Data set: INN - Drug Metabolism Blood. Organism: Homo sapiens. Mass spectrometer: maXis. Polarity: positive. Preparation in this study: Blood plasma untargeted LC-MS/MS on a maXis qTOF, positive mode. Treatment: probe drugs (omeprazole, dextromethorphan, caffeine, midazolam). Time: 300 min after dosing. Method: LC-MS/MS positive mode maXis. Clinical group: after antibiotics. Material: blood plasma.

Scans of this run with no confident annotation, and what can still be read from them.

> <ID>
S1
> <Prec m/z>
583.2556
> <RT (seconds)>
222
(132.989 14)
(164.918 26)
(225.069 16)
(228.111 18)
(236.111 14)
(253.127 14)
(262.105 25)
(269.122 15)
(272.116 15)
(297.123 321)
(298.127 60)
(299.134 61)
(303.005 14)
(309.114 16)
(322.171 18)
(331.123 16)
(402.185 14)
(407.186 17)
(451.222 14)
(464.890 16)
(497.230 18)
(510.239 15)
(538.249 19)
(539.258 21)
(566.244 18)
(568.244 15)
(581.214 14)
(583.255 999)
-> Best ion formula, uncertain: C33H35N4O6+.
Fragment ions: 583.255 C33H35N4O6+ precursor; 510.239 C31H32N3O4+ (C2H3NO2 lost); 299.134 C12H19N4O5+; 269.122 C11H17N4O4+; 236.111 C9H18NO6+; 132.989 C2HN2O5+
Structure candidates for C33H34N4O6 [M+H]+, most likely first: C=CC1=C(C)C(=O)NC1=Cc1[nH]c(Cc2[nH]c3c(c2CCC(=O)O)C(C)C2=C(C=C)C(=O)NC2=C3)c(CCC(=O)O)c1C, p=22%; not listed, p=78%

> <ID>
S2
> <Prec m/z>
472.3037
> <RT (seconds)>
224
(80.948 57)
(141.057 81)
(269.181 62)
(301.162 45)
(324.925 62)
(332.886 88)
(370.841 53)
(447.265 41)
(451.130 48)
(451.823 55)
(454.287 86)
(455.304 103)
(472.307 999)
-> The ion is C26H43NNaO5+. Another ion of the same compound would help confirm this.

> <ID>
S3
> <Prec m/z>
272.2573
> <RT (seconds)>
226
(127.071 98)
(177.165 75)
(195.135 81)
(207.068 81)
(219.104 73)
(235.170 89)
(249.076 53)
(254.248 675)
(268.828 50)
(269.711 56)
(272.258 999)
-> Best ion formula, uncertain: C16H34NO2+.
Fragment ions: 272.258 C16H34NO2+ precursor; 254.248 C16H32NO+ (H2O lost); 177.165 C13H21+ (C3H13NO2 lost)
Structure candidates for C16H33NO2 [M+H]+, most likely first: 3-dehydrohexadecasphinganine, CCCCCCCCCCCCCC(=O)C(N)CO, p=11%; not listed, p=89%

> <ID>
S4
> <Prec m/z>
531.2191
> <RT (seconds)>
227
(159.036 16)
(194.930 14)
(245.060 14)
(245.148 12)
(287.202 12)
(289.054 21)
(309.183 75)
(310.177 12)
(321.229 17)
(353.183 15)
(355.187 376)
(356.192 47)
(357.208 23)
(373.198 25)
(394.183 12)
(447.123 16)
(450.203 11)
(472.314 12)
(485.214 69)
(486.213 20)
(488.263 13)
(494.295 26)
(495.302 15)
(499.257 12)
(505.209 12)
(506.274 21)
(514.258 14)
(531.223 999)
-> Best ion formula, uncertain: C26H36NaO10+.
Fragment ions: 531.223 C26H36NaO10+ precursor; 485.214 C25H34NaO8+ (CH2O2 lost); 447.123 C20H24NaO10+ (C6H12 lost); 355.187 C20H28NaO4+ (C6H8O6 lost)

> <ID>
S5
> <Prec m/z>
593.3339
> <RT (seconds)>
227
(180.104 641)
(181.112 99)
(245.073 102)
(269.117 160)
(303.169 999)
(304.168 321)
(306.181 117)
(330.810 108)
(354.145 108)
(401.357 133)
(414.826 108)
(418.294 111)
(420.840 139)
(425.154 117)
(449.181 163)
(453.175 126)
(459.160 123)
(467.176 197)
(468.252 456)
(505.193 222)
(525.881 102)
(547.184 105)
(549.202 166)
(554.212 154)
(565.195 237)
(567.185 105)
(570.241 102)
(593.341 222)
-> Ion C33H45N4O6+, likely [M+H]+ of C33H44N4O6; structure open.
Fragment ions: 453.175 C23H25N4O6+ (C10H20 lost); 449.181 C24H25N4O5+ (C9H20O lost); 354.145 C19H20N3O4+; 306.181 C16H24N3O3+; 269.117 C17H17O3+; 245.073 C16H9N2O+; 180.104 C10H14NO2+
Structure candidates for C33H44N4O6 [M+H]+, most likely first: Urobilinogen, CCC1=C(C)C(Cc2[nH]c(Cc3[nH]c(CC4NC(=O)C(C)=C4CC)c(C)c3CCC(=O)O)c(CCC(=O)O)c2C)NC1=O, p=46%; CCC1=C(C)C(Cc2[nH]c(Cc3[nH]c(CC4NC(=O)C(CC)=C4C)c(C)c3CCC(=O)O)c(CCC(=O)O)c2C)NC1=O, p=5%; not listed, p=49%

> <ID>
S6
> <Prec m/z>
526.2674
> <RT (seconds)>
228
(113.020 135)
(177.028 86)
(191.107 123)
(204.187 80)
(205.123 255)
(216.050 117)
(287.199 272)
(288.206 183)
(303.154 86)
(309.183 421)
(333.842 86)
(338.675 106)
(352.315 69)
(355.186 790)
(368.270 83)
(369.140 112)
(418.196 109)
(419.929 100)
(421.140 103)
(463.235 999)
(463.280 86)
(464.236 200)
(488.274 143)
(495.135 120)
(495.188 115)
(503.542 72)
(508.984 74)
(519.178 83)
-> Best ion formula, uncertain: C26H40NO10+. Another ion of the same compound would help confirm this.
Fragment ions: 463.235 C25H35O8+ (CH5NO2 lost); 287.199 C19H27O2+; 216.050 C8H10NO6+; 205.123 C13H17O2+; 191.107 C12H15O2+

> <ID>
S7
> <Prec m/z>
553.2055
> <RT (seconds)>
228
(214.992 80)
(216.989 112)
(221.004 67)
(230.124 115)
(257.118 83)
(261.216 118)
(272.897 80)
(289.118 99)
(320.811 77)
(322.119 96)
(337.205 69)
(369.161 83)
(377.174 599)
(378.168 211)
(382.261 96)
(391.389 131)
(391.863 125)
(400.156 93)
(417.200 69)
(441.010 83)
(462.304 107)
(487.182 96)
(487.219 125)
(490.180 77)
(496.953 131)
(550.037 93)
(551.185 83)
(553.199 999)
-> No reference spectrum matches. Formula: undetermined. Neutral losses: C6H8O6 to 377.174.

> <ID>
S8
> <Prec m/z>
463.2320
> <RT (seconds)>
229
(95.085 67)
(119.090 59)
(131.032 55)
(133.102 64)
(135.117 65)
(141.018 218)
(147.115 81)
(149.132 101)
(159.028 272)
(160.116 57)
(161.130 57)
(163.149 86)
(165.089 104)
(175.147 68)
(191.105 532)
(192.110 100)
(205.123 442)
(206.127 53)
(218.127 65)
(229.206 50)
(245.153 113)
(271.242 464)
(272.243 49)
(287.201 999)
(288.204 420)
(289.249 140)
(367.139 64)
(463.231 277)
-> Best ion formula, uncertain: C25H35O8+. This scan alone may not settle the call.
Fragment ions: 463.231 C25H35O8+ precursor; 367.139 C18H23O8+ (C7H12 lost); 287.201 C19H27O2+ (C6H8O6 lost); 271.242 C20H31+ (C5H4O8 lost); 245.153 C16H21O2+; 205.123 C13H17O2+; 191.105 C12H15O2+; 175.147 C13H19+; 165.089 C10H13O2+; 163.149 C12H19+; 159.028 C6H7O5+; 149.132 C11H17+; 141.018 C6H5O4+; 135.117 C10H15+; 133.102 C10H13+; 95.085 C7H11+

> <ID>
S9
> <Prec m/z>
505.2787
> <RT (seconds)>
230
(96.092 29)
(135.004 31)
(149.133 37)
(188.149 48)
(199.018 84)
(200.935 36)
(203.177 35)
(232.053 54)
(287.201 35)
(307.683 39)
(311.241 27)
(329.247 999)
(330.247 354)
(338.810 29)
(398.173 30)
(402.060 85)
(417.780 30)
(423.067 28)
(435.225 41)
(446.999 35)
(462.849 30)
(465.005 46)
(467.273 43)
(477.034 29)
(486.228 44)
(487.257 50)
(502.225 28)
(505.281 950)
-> Ion C26H42NaO8+, likely [M+Na]+ of C26H42O8; structure open. This scan alone may not settle the call.

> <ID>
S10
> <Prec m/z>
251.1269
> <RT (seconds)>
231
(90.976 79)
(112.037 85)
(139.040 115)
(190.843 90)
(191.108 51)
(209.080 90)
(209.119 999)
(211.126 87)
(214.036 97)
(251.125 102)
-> Ion C14H19O4+, likely [M+H]+ of C14H18O4; structure open. This scan alone may not settle the call.
Fragment ions: 251.125 C14H19O4+ precursor; 209.119 C12H17O3+ (C2H2O lost); 209.080 C11H13O4+ (C3H6 lost); 191.108 C12H15O2+ (C2H4O2 lost); 139.040 C7H7O3+ (C7H12O lost)

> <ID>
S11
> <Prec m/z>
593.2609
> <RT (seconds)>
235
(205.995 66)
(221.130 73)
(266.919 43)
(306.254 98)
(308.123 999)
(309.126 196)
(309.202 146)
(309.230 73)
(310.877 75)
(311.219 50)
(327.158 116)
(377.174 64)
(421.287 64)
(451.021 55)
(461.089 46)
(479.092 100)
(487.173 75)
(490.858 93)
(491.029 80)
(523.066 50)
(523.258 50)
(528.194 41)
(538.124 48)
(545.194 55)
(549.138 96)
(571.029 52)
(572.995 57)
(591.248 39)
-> The ion is C34H38N2NaO6+. This scan alone may not settle the call.

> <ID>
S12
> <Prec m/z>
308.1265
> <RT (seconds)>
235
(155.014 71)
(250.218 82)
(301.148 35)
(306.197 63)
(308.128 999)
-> Best ion formula, uncertain: C17H19NNaO3+. Another ion of the same compound would help confirm this.

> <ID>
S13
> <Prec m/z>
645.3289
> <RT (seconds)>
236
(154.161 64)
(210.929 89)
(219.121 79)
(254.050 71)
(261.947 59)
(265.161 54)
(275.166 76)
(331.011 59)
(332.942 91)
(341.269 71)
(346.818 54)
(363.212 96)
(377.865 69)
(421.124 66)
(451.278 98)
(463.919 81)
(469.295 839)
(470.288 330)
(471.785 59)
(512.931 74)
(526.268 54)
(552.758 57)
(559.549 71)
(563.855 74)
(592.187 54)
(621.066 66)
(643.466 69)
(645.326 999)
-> Best ion formula, uncertain: C33H50NaO11+. This scan alone may not settle the call.
Fragment ions: 645.326 C33H50NaO11+ precursor; 451.278 C27H40NaO4+ (C6H10O7 lost); 363.212 C19H32NaO5+; 275.166 C17H23O3+; 265.161 C19H21O+; 219.121 C10H19O5+

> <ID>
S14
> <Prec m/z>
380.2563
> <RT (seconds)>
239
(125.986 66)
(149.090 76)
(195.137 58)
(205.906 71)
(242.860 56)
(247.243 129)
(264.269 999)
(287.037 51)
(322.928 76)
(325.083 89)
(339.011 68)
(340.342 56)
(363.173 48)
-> The ion is C18H39NO5P+. Some main peaks are unassigned, so the spectrum may be mixed.

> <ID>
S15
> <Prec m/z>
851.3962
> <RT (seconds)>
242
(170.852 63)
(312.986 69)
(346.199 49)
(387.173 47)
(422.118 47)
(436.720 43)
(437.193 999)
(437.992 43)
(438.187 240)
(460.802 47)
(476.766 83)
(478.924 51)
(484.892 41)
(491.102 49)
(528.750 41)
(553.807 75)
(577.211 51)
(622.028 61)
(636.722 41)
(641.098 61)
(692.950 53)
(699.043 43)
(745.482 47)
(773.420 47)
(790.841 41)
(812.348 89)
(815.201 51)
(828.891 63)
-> Best ion formula, uncertain: C48H60NaO12+. This scan alone may not settle the call.
Fragment ions: 491.102 C26H19O10+
